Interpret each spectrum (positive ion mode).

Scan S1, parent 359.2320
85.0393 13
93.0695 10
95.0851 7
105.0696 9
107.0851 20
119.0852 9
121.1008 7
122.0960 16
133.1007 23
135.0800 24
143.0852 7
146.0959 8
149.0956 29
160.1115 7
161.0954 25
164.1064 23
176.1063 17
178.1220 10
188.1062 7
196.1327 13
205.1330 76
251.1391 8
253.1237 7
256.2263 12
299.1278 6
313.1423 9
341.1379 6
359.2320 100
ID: C21H31N2O3+; most likely C21H30N2O3 as [M+H]+. No structure assigned. A better scan would help confirm this. Confidence 0.77. RT = 5.9 min.
Annotated peaks: 85.0393 C3H5N2O+; 93.0695 C7H9+; 95.0851 C7H11+; 105.0696 C8H9+; 107.0851 C8H11+; 119.0852 C9H11+; 121.1008 C9H13+; 122.0960 C8H12N+; 133.1007 C10H13+; 135.0800 C9H11O+; 143.0852 C11H11+; 146.0959 C10H12N+; 149.0956 C10H13O+; 160.1115 C11H14N+; 161.0954 C11H13O+; 164.1064 C10H14NO+; 176.1063 C11H14NO+; 178.1220 C11H16NO+; 188.1062 C12H14NO+; 196.1327 C11H18NO2+; 205.1330 C12H17N2O+; 251.1391 C13H19N2O3+; 359.2320 C21H31N2O3+ precursor

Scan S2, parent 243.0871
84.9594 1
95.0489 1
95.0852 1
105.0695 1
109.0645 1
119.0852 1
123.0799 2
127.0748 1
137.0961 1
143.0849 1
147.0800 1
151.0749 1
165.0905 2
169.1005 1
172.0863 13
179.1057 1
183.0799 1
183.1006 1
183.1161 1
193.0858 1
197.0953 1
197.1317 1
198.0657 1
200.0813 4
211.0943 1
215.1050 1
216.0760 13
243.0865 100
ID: Likely lumichrome, Cc1cc2nc3[nH]c(=O)[nH]c(=O)c3nc2cc1C or a close isomer (C12H10N4O2, [M+H]+). Confidence 0.86. RT = 5.9 min.
Annotated peaks: 95.0489 C6H7O+; 105.0695 C8H9+; 119.0852 C9H11+; 147.0800 C10H11O+; 172.0863 C10H10N3+; 198.0657 C11H8N3O+; 200.0813 C11H10N3O+; 216.0760 C11H10N3O2+; 243.0865 C12H11N4O2+ precursor

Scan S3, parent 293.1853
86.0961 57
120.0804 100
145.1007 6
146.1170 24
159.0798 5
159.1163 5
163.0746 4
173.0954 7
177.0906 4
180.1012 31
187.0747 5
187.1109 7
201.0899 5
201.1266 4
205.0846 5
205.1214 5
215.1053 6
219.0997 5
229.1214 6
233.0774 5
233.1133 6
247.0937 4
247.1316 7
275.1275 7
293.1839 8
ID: [M+H]+ of C16H24N2O3; a weak lead is COC(=O)C(CC(C)C)NC(=O)C(N)Cc1ccccc1 or something close to it. Class: Carboxylic acids and derivatives. Confidence 0.51. RT = 6.0 min.
Annotated peaks: 86.0961 C5H12N+; 120.0804 C8H10N+; 145.1007 C11H13+; 146.1170 C7H16NO2+; 159.0798 C11H11O+; 159.1163 C12H15+; 163.0746 C10H11O2+; 173.0954 C12H13O+; 177.0906 C11H13O2+; 180.1012 C10H14NO2+; 187.1109 C13H15O+; 201.0899 C13H13O2+; 201.1266 C14H17O+; 205.0846 C12H13O3+; 205.1214 C13H17O2+; 215.1053 C14H15O2+; 229.1214 C15H17O2+; 247.1316 C15H19O3+; 293.1839 C16H25N2O3+ precursor
Candidates for C16H24N2O3 [M+H]+, with the chance of each: COC(=O)C(CC(C)C)NC(=O)C(N)Cc1ccccc1 30%; something else 70%

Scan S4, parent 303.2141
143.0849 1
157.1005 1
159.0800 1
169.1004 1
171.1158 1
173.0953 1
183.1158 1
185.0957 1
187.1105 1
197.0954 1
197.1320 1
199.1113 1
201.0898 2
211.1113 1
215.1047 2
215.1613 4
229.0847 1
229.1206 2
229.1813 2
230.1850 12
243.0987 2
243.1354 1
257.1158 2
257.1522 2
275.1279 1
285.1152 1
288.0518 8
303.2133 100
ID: Small ions: 171.1158 C13H15+, 157.1005 C12H13+, 143.0849 C11H11+. RT = 5.8 min

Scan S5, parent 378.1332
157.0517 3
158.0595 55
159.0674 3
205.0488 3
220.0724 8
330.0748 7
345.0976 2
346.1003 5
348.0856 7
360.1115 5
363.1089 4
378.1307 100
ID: C22H20NO5+; most likely C22H19NO5 as [M+H]+. No structure assigned. Confidence 0.79. RT = 5.8 min.
Annotated peaks: 158.0595 C10H8NO+; 205.0488 C11H9O4+; 220.0724 C12H12O4+•; 330.0748 C20H12NO4+; 348.0856 C20H14NO5+; 378.1307 C22H20NO5+ precursor

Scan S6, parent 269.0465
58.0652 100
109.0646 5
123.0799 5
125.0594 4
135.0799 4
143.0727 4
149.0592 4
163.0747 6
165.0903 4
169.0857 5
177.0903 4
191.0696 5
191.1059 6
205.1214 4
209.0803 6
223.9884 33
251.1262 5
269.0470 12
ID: Neutral losses: C2H7N to 223.9884. Small ions: 109.0646 C7H9O+, 58.0652 C3H8N+. RT = 6.0 min

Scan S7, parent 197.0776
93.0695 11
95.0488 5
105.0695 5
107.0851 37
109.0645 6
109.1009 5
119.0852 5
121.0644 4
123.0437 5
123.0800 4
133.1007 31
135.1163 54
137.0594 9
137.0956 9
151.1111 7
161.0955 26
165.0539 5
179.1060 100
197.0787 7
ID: Ion formula probably C8H14NaO4+. Much of the strong signal is not assigned to this ion. RT = 5.8 min

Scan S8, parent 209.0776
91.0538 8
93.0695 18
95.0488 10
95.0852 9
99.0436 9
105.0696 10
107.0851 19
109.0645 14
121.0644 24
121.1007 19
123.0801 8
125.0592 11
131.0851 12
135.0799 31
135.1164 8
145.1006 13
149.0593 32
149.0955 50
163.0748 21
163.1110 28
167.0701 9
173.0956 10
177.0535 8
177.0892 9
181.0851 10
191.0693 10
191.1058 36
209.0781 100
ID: Ion formula probably C9H14NaO4+. Confidence 0.58. RT = 5.9 min.
Annotated peaks: 91.0538 C7H7+; 93.0695 C7H9+; 95.0488 C6H7O+; 95.0852 C7H11+; 99.0436 C5H7O2+; 105.0696 C8H9+; 107.0851 C8H11+; 109.0645 C7H9O+; 121.0644 C8H9O+; 123.0801 C8H11O+; 125.0592 C7H9O2+; 135.0799 C9H11O+; 149.0593 C9H9O2+; 167.0701 C9H11O3+; 209.0781 C9H14NaO4+ precursor

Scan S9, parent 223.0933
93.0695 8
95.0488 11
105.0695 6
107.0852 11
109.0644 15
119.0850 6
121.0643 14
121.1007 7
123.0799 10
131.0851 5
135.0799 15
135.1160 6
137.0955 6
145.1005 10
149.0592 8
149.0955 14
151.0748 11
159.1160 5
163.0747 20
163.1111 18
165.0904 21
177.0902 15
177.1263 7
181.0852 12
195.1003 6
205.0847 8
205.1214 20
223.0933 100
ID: C10H16NaO4+; most likely C10H16O4 as [M+Na]+. No structure assigned. Confidence 0.80. RT = 6.0 min.
Annotated peaks: 93.0695 C7H9+; 95.0488 C6H7O+; 105.0695 C8H9+; 107.0852 C8H11+; 109.0644 C7H9O+; 119.0850 C9H11+; 121.0643 C8H9O+; 121.1007 C9H13+; 123.0799 C8H11O+; 131.0851 C10H11+; 135.0799 C9H11O+; 137.0955 C9H13O+; 149.0592 C9H9O2+; 149.0955 C10H13O+; 151.0748 C9H11O2+; 163.0747 C10H11O2+; 165.0904 C10H13O2+; 181.0852 C10H13O3+; 223.0933 C10H16NaO4+ precursor

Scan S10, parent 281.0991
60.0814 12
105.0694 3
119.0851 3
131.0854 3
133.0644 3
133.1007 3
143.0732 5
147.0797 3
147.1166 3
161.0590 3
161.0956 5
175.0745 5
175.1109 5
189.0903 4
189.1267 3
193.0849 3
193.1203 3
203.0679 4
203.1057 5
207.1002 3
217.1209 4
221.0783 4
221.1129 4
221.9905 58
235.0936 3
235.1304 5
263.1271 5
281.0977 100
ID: Ion formula C12H18NaO6+; adduct and structure open. Another ion of the same compound would help confirm this. RT = 6.1 min

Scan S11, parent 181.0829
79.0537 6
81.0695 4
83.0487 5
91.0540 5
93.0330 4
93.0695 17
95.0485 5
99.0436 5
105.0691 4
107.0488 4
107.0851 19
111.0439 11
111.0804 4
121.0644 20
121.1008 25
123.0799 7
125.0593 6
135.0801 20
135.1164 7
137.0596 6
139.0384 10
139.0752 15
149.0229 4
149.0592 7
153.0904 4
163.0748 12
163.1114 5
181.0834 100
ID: Ion formula probably C8H14NaO3+. Confidence 0.87. RT = 5.9 min.
Annotated peaks: 79.0537 C6H7+; 81.0695 C6H9+; 83.0487 C5H7O+; 91.0540 C7H7+; 93.0330 C6H5O+; 93.0695 C7H9+; 95.0485 C6H7O+; 99.0436 C5H7O2+; 105.0691 C8H9+; 107.0488 C7H7O+; 107.0851 C8H11+; 111.0439 C6H7O2+; 111.0804 C7H11O+; 121.0644 C8H9O+; 123.0799 C8H11O+; 125.0593 C7H9O2+; 139.0752 C8H11O2+; 181.0834 C8H14NaO3+ precursor

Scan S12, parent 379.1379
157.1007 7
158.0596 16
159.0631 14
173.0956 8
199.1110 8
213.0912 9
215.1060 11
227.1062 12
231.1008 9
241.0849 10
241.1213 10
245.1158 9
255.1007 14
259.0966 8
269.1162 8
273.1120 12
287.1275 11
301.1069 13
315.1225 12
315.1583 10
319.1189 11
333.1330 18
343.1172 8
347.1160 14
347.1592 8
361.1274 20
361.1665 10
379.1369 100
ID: Ion formula C19H23O8+; adduct and structure open. A better scan would help confirm this. Confidence 0.98. RT = 5.8 min.
Annotated peaks: 157.1007 C12H13+; 173.0956 C12H13O+; 199.1110 C14H15O+; 213.0912 C14H13O2+; 215.1060 C14H15O2+; 227.1062 C15H15O2+; 231.1008 C14H15O3+; 241.0849 C15H13O3+; 241.1213 C16H17O2+; 245.1158 C15H17O3+; 255.1007 C16H15O3+; 259.0966 C15H15O4+; 269.1162 C17H17O3+; 273.1120 C16H17O4+; 287.1275 C17H19O4+; 301.1069 C17H17O5+; 315.1225 C18H19O5+; 333.1330 C18H21O6+; 343.1172 C19H19O6+; 361.1274 C19H21O7+; 379.1369 C19H23O8+ precursor

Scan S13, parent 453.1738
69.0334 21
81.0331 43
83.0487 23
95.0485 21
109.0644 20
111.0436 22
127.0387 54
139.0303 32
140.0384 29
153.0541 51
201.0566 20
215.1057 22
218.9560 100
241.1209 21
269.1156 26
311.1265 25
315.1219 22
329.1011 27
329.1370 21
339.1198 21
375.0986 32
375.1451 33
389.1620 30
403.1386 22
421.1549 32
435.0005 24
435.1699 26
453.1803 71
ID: Small ions: 153.0541 C8H9O3+, 127.0387 C6H7O3+, 111.0436 C6H7O2+, 109.0644 C7H9O+, 95.0485 C6H7O+, 83.0487 C5H7O+, 81.0331 C5H5O+, 69.0334 C4H5O+. RT = 6.0 min

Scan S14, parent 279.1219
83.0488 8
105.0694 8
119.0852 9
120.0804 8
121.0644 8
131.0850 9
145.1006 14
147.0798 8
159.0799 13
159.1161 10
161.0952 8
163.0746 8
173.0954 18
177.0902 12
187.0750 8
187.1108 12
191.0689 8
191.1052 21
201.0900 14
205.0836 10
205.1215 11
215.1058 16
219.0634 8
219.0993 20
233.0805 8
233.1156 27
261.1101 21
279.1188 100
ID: Neutral losses: H2O to 261.1101, CH2O2 to 233.1156, CH2O2 + H2O to 215.1058, C2H2O3 to 205.1215. Small ions: 159.1161 C12H15+, 145.1006 C11H13+, 131.0850 C10H11+, 121.0644 C8H9O+, 120.0804 C8H10N+, 119.0852 C9H11+, 105.0694 C8H9+, 83.0488 C5H7O+. Often a marker: 120.0804 (phenylalanine immonium); isomers are possible. RT = 5.8 min

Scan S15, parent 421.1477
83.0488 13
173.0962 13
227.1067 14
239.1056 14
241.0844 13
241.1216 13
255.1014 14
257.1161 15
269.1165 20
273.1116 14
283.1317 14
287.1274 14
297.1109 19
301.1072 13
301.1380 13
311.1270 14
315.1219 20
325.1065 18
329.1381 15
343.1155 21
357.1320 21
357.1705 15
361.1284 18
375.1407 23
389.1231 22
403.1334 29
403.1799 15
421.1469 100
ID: Ion formula C21H25O9+; adduct and structure open. A better scan would help confirm this. Confidence 0.95. RT = 6.0 min.
Annotated peaks: 83.0488 C5H7O+; 173.0962 C12H13O+; 227.1067 C15H15O2+; 239.1056 C16H15O2+; 241.0844 C15H13O3+; 241.1216 C16H17O2+; 255.1014 C16H15O3+; 257.1161 C16H17O3+; 269.1165 C17H17O3+; 273.1116 C16H17O4+; 283.1317 C18H19O3+; 287.1274 C17H19O4+; 297.1109 C18H17O4+; 301.1072 C17H17O5+; 311.1270 C19H19O4+; 315.1219 C18H19O5+; 325.1065 C19H17O5+; 329.1381 C19H21O5+; 357.1320 C20H21O6+; 361.1284 C19H21O7+; 389.1231 C20H21O8+; 421.1469 C21H25O9+ precursor

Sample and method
Source given for the study: environmental samples
Preparation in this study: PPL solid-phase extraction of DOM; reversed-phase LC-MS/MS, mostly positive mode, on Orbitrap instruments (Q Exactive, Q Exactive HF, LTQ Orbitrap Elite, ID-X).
Run details: material: algae extract 15% in marine DOM; extract: PPL solid-phase extraction; method: laboratory 16
Data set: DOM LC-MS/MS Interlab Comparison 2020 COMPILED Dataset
